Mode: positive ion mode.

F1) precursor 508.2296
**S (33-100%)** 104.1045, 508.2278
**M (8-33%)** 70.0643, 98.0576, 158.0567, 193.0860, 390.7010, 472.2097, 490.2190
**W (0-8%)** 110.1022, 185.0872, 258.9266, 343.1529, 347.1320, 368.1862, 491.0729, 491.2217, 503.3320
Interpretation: Mass differences fit H2O to 490.2190, 2 H2O to 472.2097. By mass alone: 70.0643 C4H8N+. It comes off at 5.9 min.

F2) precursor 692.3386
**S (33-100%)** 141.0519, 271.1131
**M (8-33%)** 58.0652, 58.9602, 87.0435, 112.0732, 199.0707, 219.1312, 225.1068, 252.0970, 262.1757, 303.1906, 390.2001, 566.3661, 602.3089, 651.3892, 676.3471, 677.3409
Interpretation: By mass alone: 87.0435 C4H7O2+, 58.0652 C3H8N+. It comes off at 5.7 min.

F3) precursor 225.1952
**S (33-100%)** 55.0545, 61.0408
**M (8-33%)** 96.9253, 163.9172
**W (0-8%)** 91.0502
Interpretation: [M+H]+ of C13H24N2O; a weak lead is Dicyclohexylurea, O=C(NC1CCCCC1)NC1CCCCC1 or something close to it. (p = 0.64). It comes off at 5.7 min.
Fragment ions: 55.0545: C4H7+
Candidates for C13H24N2O [M+H]+, with the chance of each: Dicyclohexylurea, O=C(NC1CCCCC1)NC1CCCCC1 0.32; something else 0.68

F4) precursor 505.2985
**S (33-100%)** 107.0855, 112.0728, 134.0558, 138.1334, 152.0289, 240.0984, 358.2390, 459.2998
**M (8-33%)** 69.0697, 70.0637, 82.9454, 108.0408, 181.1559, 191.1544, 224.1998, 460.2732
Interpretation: By mass alone: 107.0855 C8H11+, 69.0697 C5H9+. It comes off at 5.7 min.

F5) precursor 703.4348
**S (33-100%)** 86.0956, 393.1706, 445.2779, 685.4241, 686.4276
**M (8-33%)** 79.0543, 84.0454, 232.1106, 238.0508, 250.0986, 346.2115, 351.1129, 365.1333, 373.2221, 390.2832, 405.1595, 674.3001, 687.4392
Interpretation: Mass differences fit H2O to 685.4241. By mass alone: 86.0956 C5H12N+, 79.0543 C6H7+. It comes off at 5.9 min.

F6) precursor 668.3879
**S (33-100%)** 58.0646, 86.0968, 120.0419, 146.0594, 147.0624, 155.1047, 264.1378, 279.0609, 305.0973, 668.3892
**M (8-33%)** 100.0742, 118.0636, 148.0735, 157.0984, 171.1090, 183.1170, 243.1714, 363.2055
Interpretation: By mass alone: 86.0968 C5H12N+, 58.0646 C3H8N+. It comes off at 5.8 min.

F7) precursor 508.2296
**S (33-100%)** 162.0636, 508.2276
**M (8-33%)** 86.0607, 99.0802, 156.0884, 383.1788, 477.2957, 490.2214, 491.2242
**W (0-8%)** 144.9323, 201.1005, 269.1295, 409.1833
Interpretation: By mass alone: 86.0607 C4H8NO+. Formula candidates: C25H38N3O4S2+ (score 0.14, explains 89%). It comes off at 5.9 min.

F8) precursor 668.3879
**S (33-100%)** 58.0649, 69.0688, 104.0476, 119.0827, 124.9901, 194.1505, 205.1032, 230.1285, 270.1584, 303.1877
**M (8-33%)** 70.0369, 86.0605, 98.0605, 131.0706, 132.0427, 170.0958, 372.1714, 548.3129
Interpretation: By mass alone: 170.0958 C12H12N+, 131.0706 C6H11O3+, 98.0605 C5H8NO+, 86.0605 C4H8NO+, 69.0688 C5H9+, 58.0649 C3H8N+. It comes off at 5.8 min.

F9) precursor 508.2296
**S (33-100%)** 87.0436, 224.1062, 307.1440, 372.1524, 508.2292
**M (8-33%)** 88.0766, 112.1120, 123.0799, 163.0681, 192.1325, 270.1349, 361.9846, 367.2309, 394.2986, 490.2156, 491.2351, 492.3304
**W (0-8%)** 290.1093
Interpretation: By mass alone: 112.1120 C7H14N+, 88.0766 C4H10NO+, 87.0436 C4H7O2+. It comes off at 5.9 min.

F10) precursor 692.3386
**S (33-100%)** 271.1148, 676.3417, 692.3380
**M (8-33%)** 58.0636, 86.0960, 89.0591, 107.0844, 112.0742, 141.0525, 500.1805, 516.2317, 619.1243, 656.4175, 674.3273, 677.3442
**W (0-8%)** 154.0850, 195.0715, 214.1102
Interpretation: Mass differences fit H2O to 674.3273. By mass alone: 89.0591 C4H9O2+, 86.0960 C5H12N+. It comes off at 5.7 min.

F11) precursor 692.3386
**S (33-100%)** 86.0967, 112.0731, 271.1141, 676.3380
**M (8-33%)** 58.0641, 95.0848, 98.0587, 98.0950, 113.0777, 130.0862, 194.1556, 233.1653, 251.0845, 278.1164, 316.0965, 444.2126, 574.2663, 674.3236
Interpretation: By mass alone: 95.0848 C7H11+, 86.0967 C5H12N+, 58.0641 C3H8N+. It comes off at 5.7 min.

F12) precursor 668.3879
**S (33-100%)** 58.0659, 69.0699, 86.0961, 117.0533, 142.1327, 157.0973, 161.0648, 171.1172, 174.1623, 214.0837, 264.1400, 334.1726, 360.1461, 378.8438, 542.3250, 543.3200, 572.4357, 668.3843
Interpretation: By mass alone: 171.1172 C13H15+, 142.1327 C7H16N3+, 86.0961 C5H12N+, 69.0699 C5H9+, 58.0659 C3H8N+. It comes off at 5.8 min.

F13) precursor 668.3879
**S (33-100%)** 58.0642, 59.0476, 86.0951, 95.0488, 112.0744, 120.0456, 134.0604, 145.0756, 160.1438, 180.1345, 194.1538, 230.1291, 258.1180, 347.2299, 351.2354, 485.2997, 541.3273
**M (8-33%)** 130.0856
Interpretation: By mass alone: 160.1438 C7H18N3O+, 145.0756 C9H9N2+, 58.0642 C3H8N+. It comes off at 5.8 min.

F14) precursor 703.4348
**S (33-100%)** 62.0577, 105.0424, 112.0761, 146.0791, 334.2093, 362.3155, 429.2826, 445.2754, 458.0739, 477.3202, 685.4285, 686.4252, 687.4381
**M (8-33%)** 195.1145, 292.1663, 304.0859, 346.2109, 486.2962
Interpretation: By mass alone: 112.0761 C6H10NO+. It comes off at 5.8 min.

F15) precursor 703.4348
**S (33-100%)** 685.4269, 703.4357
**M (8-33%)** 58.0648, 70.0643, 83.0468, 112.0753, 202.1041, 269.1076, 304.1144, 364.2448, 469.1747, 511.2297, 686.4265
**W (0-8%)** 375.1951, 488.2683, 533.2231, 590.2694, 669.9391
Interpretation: Mass differences fit H2O to 685.4269. By mass alone: 70.0643 C4H8N+, 58.0648 C3H8N+. It comes off at 5.9 min.

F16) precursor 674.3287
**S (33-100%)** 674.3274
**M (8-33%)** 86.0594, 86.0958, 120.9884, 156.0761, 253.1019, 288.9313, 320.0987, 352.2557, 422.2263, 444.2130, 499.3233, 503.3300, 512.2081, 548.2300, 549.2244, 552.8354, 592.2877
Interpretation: By mass alone: 156.0761 C6H10N3O2+, 86.0958 C5H12N+, 86.0594 C4H8NO+. It comes off at 5.8 min.

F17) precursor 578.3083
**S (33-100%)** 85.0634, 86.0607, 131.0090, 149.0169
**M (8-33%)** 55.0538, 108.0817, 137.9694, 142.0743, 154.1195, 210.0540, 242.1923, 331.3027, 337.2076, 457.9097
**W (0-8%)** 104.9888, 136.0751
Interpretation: By mass alone: 86.0607 C4H8NO+, 55.0538 C4H7+. It comes off at 5.7 min.

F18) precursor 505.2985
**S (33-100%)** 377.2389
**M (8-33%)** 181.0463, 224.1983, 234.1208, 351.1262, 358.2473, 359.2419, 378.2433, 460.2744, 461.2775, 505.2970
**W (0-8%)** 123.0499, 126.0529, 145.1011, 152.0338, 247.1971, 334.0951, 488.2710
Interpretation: Mass differences fit C6H10O4 to 359.2419. By mass alone: 145.1011 C11H13+. It comes off at 5.7 min.

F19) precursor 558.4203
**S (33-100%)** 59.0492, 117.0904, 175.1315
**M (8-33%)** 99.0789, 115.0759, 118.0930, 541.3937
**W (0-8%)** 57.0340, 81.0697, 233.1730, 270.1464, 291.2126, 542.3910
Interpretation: Likely PPG (9), CC(O)COC(C)COC(C)COC(C)COC(C)COC(C)COC(C)COC(C)COC(C)CO (C27H56O10, [M+NH4]+). (p = 0.84). It comes off at 5.9 min.
Fragment ions: 542.3910: C26H56NO10+; 541.3937: C27H57O10+; 233.1730: C12H25O4+; 117.0904: C6H13O2+; 115.0759: C6H11O2+; 81.0697: C6H9+; 59.0492: C3H7O+; 57.0340: C3H5O+
Candidates for C27H56O10 [M+NH4]+, with the chance of each: PPG (9), CC(O)COC(C)COC(C)COC(C)COC(C)COC(C)COC(C)COC(C)COC(C)CO 0.84; something else 0.16

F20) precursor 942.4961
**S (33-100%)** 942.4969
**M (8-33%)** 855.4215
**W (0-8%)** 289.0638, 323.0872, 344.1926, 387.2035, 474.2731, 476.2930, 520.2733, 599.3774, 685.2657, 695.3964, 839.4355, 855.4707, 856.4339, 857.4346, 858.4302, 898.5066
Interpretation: Mass differences fit CO2 to 898.5066. It comes off at 5.8 min.

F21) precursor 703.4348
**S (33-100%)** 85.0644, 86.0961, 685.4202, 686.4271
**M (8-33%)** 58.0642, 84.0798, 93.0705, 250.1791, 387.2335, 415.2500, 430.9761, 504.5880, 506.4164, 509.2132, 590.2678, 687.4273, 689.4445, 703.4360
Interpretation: By mass alone: 93.0705 C7H9+, 86.0961 C5H12N+, 84.0798 C5H10N+, 58.0642 C3H8N+. It comes off at 5.7 min.

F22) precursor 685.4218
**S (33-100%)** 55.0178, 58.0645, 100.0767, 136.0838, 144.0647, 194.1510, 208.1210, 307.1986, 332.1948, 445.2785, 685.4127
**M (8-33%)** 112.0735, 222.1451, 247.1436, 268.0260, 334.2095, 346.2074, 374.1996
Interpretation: By mass alone: 144.0647 C6H10NO3+, 58.0645 C3H8N+, 55.0178 C3H3O+. It comes off at 5.8 min.

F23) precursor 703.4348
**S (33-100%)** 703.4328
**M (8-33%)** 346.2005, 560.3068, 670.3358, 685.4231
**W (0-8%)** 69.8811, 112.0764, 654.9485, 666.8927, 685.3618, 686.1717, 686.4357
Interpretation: Mass differences fit H2O to 685.4231. By mass alone: 112.0764 C6H10NO+. It comes off at 5.7 min.

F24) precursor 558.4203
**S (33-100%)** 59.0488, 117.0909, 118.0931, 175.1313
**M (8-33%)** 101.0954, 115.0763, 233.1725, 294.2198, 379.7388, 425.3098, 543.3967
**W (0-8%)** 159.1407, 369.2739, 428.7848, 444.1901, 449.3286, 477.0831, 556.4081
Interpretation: [M+NH4]+ of C27H56O10: PPG (9), CC(O)COC(C)COC(C)COC(C)COC(C)COC(C)COC(C)COC(C)COC(C)CO. A better scan would help confirm this. (p = 0.91). It comes off at 5.9 min.
Fragment ions: 425.3098: C21H45O8+; 294.2198: C21H28N+; 117.0909: C6H13O2+; 101.0954: C6H13O+; 59.0488: C3H7O+
Candidates for C27H56O10 [M+NH4]+, with the chance of each: PPG (9), CC(O)COC(C)COC(C)COC(C)COC(C)COC(C)COC(C)COC(C)COC(C)CO 0.91; something else 0.09

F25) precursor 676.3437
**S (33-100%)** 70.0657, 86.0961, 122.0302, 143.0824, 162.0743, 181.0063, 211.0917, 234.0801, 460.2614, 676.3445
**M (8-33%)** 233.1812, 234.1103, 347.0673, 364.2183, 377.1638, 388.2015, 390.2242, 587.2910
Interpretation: By mass alone: 86.0961 C5H12N+, 70.0657 C4H8N+. It comes off at 5.7 min.

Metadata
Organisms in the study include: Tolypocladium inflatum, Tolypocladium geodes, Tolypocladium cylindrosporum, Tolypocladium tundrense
Mass spectrometer: 6545 Q-TOF LC/MS
Preparation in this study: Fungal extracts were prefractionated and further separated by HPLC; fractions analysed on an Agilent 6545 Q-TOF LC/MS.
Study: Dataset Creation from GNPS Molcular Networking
